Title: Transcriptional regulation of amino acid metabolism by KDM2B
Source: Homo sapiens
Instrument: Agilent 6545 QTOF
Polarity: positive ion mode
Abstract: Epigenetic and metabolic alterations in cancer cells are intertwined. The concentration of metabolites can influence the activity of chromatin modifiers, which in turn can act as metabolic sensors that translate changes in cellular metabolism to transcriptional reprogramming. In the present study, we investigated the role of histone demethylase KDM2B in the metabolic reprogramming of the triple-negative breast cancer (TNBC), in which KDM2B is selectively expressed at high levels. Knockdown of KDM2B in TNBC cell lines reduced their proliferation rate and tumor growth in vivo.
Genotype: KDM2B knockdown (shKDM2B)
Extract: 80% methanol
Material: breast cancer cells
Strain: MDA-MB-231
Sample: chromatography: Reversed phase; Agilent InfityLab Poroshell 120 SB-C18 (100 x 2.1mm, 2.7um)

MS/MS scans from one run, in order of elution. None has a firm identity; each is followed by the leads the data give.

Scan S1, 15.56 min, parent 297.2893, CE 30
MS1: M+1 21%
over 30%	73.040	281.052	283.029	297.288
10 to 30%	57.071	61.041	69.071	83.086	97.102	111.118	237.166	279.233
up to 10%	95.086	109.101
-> Best ion formula, uncertain: C18H37N2O+. Confidence 0.56.
Annotated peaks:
- 57.071 = C4H9+
- 69.071 = C5H9+
- 73.040 = C2H5N2O+
- 83.086 = C6H11+
- 95.086 = C7H11+
- 97.102 = C7H13+
- 109.101 = C8H13+
- 111.118 = C8H15+
- 297.288 = precursor
Ranked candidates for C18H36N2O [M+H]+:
- 0.42 [(Z)-heptadec-8-enyl]urea, CCCCCCCCC=CCCCCCCCNC(N)=O
- 0.58 something else

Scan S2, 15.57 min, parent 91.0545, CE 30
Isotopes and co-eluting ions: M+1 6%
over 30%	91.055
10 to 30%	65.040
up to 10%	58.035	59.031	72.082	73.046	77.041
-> Best ion formula, uncertain: C7H7+. Possibly formed in the source.

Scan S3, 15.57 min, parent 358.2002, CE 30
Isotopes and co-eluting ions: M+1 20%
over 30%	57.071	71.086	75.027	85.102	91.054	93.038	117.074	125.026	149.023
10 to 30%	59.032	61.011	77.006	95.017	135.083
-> Best ion formula, uncertain: C21H28NO4+. Confidence 0.78.
Annotated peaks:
- 57.071 = C4H9+
- 71.086 = C5H11+
- 85.102 = C6H13+
- 91.054 = C7H7+
- 149.023 = C8H5O3+
